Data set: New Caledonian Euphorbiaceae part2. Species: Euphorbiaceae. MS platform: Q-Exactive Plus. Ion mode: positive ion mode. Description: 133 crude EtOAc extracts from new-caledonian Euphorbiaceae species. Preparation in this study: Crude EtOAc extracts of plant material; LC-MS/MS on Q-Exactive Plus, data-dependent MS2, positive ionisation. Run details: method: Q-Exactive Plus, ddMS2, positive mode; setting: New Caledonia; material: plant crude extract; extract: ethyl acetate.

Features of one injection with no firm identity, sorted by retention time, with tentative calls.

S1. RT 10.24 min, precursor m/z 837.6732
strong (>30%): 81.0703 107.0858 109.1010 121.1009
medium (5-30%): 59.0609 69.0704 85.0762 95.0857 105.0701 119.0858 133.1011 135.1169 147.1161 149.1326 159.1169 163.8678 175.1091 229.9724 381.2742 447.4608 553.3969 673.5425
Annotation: Small ions: 159.1169 C12H15+, 149.1326 C11H17+, 135.1169 C10H15+, 133.1011 C10H13+, 119.0858 C9H11+, 109.1010 C8H13+, 107.0858 C8H11+, 105.0701 C8H9+, 95.0857 C7H11+, 85.0762 C4H9N2+, 81.0703 C6H9+, 69.0704 C5H9+, 59.0609 C2H7N2+. No formula scored well. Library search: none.

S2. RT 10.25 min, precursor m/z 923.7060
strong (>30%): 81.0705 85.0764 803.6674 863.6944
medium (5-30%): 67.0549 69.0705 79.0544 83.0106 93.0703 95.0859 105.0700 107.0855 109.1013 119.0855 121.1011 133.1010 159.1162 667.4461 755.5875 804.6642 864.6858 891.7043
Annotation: Small ions: 133.1010 C10H13+, 119.0855 C9H11+, 109.1013 C8H13+, 107.0855 C8H11+, 105.0700 C8H9+, 95.0859 C7H11+, 93.0703 C7H9+, 85.0764 C4H9N2+, 81.0705 C6H9+, 79.0544 C6H7+, 69.0705 C5H9+. No formula scored well. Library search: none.

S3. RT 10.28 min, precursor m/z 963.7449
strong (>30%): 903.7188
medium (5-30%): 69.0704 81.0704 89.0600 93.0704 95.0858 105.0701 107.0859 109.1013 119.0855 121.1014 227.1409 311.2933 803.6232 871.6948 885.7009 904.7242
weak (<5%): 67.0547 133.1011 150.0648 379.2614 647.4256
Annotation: Small ions: 119.0855 C9H11+, 109.1013 C8H13+, 107.0859 C8H11+, 105.0701 C8H9+, 95.0858 C7H11+, 93.0704 C7H9+, 89.0600 C4H9O2+, 81.0704 C6H9+, 69.0704 C5H9+. No formula scored well. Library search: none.

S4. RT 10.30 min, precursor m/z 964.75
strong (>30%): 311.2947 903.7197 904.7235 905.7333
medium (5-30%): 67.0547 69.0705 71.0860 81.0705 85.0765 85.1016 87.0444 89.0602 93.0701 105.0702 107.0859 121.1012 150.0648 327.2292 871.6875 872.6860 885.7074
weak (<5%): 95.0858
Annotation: Small ions: 107.0859 C8H11+, 105.0702 C8H9+, 93.0701 C7H9+, 89.0602 C4H9O2+, 87.0444 C4H7O2+, 85.1016 C6H13+, 85.0765 C4H9N2+, 81.0705 C6H9+, 71.0860 C5H11+, 69.0705 C5H9+, 67.0547 C5H7+. Possible markers: 89.0602 (polyethylene glycol unit). No formula scored well. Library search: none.

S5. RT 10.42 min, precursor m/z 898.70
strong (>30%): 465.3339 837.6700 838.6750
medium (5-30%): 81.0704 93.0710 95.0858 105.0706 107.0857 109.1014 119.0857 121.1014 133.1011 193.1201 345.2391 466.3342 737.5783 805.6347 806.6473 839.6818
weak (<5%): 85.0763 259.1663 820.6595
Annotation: Small ions: 133.1011 C10H13+, 119.0857 C9H11+, 109.1014 C8H13+, 107.0857 C8H11+, 95.0858 C7H11+, 81.0704 C6H9+. No formula scored well. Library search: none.

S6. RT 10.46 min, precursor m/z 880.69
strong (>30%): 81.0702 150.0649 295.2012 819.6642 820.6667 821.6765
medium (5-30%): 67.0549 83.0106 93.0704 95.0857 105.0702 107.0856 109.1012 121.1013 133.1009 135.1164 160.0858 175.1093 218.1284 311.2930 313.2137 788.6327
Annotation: Small ions: 133.1009 C10H13+, 109.1012 C8H13+, 107.0856 C8H11+, 105.0702 C8H9+, 95.0857 C7H11+, 93.0704 C7H9+, 81.0702 C6H9+. No formula scored well. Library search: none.

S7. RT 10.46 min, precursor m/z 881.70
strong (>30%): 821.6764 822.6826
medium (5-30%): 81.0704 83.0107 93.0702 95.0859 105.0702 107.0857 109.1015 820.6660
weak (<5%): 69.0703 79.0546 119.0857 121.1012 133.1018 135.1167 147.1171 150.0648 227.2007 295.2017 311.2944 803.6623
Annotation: Small ions: 109.1015 C8H13+, 107.0857 C8H11+, 105.0702 C8H9+, 95.0859 C7H11+, 93.0702 C7H9+, 81.0704 C6H9+. No formula scored well. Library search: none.

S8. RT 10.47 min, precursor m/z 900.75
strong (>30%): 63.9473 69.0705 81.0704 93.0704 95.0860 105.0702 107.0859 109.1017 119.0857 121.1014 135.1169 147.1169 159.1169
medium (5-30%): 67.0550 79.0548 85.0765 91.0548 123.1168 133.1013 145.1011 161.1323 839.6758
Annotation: Small ions: 161.1323 C12H17+, 159.1169 C12H15+, 147.1169 C11H15+, 145.1011 C11H13+, 135.1169 C10H15+, 133.1013 C10H13+, 123.1168 C9H15+, 119.0857 C9H11+, 109.1017 C8H13+, 107.0859 C8H11+, 105.0702 C8H9+, 95.0860 C7H11+, 93.0704 C7H9+, 91.0548 C7H7+, 85.0765 C4H9N2+, 81.0704 C6H9+, 79.0548 C6H7+, 69.0705 C5H9+. Possible markers: 91.0548 (benzyl or tropylium). No formula scored well. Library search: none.

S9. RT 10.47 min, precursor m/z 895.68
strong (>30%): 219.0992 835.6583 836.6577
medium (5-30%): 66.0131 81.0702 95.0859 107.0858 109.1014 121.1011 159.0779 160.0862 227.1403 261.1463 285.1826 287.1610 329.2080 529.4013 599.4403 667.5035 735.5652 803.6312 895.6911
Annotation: Small ions: 109.1014 C8H13+, 107.0858 C8H11+, 95.0859 C7H11+, 81.0702 C6H9+. No formula scored well. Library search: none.

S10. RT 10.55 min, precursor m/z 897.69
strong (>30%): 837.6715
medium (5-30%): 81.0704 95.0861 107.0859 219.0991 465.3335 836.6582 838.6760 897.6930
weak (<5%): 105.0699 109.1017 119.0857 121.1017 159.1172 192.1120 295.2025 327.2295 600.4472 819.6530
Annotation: Small ions: 107.0859 C8H11+, 95.0861 C7H11+, 81.0704 C6H9+. No formula scored well. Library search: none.

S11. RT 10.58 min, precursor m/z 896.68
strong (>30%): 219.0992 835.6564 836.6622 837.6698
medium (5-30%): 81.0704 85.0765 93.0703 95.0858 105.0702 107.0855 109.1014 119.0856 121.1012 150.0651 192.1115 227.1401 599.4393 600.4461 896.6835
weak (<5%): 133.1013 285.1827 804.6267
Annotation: Small ions: 119.0856 C9H11+, 109.1014 C8H13+, 107.0855 C8H11+, 105.0702 C8H9+, 95.0858 C7H11+, 93.0703 C7H9+, 85.0765 C4H9N2+, 81.0704 C6H9+. No formula scored well. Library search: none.

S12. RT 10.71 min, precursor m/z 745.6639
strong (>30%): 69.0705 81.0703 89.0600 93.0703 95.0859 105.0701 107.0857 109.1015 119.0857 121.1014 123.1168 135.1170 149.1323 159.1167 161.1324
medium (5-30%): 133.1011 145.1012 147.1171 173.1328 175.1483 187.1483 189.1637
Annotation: Small ions: 173.1328 C13H17+, 161.1324 C12H17+, 159.1167 C12H15+, 149.1323 C11H17+, 147.1171 C11H15+, 145.1012 C11H13+, 135.1170 C10H15+, 133.1011 C10H13+, 123.1168 C9H15+, 119.0857 C9H11+, 109.1015 C8H13+, 107.0857 C8H11+, 105.0701 C8H9+, 95.0859 C7H11+, 93.0703 C7H9+, 89.0600 C4H9O2+, 81.0703 C6H9+. Possible markers: 89.0600 (polyethylene glycol unit). No formula scored well. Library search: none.

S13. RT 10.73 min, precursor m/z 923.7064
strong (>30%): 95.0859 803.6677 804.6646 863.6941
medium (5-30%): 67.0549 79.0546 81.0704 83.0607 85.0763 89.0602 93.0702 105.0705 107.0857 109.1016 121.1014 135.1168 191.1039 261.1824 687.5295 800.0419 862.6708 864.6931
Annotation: Small ions: 135.1168 C10H15+, 109.1016 C8H13+, 107.0857 C8H11+, 105.0705 C8H9+, 95.0859 C7H11+, 93.0702 C7H9+, 89.0602 C4H9O2+, 85.0763 C4H9N2+, 83.0607 C4H7N2+, 81.0704 C6H9+, 79.0546 C6H7+. No formula scored well. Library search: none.

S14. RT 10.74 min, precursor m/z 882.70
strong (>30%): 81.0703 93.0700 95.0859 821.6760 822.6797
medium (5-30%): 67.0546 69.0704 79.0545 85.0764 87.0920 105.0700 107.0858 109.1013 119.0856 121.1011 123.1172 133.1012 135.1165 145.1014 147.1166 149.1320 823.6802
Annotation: Small ions: 147.1166 C11H15+, 145.1014 C11H13+, 133.1012 C10H13+, 123.1172 C9H15+, 119.0856 C9H11+, 109.1013 C8H13+, 107.0858 C8H11+, 105.0700 C8H9+, 95.0859 C7H11+, 93.0700 C7H9+, 87.0920 C4H11N2+, 85.0764 C4H9N2+, 81.0703 C6H9+, 79.0545 C6H7+, 69.0704 C5H9+, 67.0546 C5H7+. No formula scored well. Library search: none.

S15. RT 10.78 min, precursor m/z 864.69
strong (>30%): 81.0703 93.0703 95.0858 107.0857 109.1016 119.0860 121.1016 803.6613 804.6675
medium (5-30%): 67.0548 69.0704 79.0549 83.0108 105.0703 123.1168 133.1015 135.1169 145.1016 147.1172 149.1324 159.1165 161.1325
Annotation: Small ions: 161.1325 C12H17+, 149.1324 C11H17+, 147.1172 C11H15+, 145.1016 C11H13+, 135.1169 C10H15+, 133.1015 C10H13+, 123.1168 C9H15+, 119.0860 C9H11+, 109.1016 C8H13+, 107.0857 C8H11+, 105.0703 C8H9+, 95.0858 C7H11+, 93.0703 C7H9+, 81.0703 C6H9+, 69.0704 C5H9+, 67.0548 C5H7+. No formula scored well. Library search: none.

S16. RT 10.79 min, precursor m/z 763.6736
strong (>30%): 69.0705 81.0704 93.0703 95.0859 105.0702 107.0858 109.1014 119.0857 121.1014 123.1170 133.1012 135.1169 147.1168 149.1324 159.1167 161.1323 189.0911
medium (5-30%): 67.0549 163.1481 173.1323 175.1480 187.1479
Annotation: Small ions: 173.1323 C13H17+, 163.1481 C12H19+, 161.1323 C12H17+, 159.1167 C12H15+, 149.1324 C11H17+, 147.1168 C11H15+, 135.1169 C10H15+, 133.1012 C10H13+, 123.1170 C9H15+, 119.0857 C9H11+, 109.1014 C8H13+, 107.0858 C8H11+, 105.0702 C8H9+, 95.0859 C7H11+, 93.0703 C7H9+, 81.0704 C6H9+, 69.0705 C5H9+. No formula scored well. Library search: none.

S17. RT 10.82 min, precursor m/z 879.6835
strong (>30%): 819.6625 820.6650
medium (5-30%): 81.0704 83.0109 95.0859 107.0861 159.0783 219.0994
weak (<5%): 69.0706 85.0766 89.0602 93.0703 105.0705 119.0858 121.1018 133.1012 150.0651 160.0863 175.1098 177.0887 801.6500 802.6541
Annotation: Small ions: 107.0861 C8H11+, 95.0859 C7H11+, 81.0704 C6H9+. No formula scored well. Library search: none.

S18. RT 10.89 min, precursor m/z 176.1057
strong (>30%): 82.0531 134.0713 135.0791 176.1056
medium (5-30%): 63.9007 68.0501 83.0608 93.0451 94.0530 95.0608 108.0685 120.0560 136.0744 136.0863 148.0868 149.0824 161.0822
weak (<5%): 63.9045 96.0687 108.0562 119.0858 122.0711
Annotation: Small ions: 161.0822 C8H9N4+, 149.0824 C7H9N4+, 148.0868 C8H10N3+, 134.0713 C7H8N3+, 120.0560 C6H6N3+, 68.0501 C4H6N+. No formula scored well. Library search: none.

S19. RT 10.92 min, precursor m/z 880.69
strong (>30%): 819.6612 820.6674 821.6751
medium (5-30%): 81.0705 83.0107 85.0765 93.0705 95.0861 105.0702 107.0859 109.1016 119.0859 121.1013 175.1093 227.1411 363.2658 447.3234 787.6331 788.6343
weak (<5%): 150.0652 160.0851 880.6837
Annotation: Small ions: 119.0859 C9H11+, 109.1016 C8H13+, 107.0859 C8H11+, 105.0702 C8H9+, 95.0861 C7H11+, 93.0705 C7H9+, 85.0765 C4H9N2+, 81.0705 C6H9+. No formula scored well. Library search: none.

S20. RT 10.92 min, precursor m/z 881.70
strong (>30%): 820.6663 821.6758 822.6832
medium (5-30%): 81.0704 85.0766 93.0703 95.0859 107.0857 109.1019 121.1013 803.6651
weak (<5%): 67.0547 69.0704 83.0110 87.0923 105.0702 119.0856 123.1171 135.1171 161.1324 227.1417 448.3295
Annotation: Small ions: 107.0857 C8H11+, 95.0859 C7H11+, 93.0703 C7H9+, 85.0766 C4H9N2+, 81.0704 C6H9+. No formula scored well. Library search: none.

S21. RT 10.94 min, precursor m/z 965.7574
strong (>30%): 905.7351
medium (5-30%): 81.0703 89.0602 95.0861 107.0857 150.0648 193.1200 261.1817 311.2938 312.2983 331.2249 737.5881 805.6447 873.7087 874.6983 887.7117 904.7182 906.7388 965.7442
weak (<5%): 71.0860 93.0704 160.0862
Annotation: Small ions: 107.0857 C8H11+, 95.0861 C7H11+, 89.0602 C4H9O2+, 81.0703 C6H9+. Possible markers: 89.0602 (polyethylene glycol unit). No formula scored well. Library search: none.

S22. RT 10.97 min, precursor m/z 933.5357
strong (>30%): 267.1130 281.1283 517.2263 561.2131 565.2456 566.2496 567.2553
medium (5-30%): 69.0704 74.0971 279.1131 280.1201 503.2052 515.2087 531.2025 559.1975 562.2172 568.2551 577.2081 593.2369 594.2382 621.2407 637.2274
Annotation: Small ions: 74.0971 C4H12N+, 69.0704 C5H9+. No formula scored well. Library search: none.

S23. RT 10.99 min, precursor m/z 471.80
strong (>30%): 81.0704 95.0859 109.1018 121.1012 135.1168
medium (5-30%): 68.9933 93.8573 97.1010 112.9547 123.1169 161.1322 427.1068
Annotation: Small ions: 161.1322 C12H17+, 135.1168 C10H15+, 123.1169 C9H15+, 109.1018 C8H13+, 97.1010 C7H13+, 95.0859 C7H11+, 81.0704 C6H9+. No formula scored well. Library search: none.
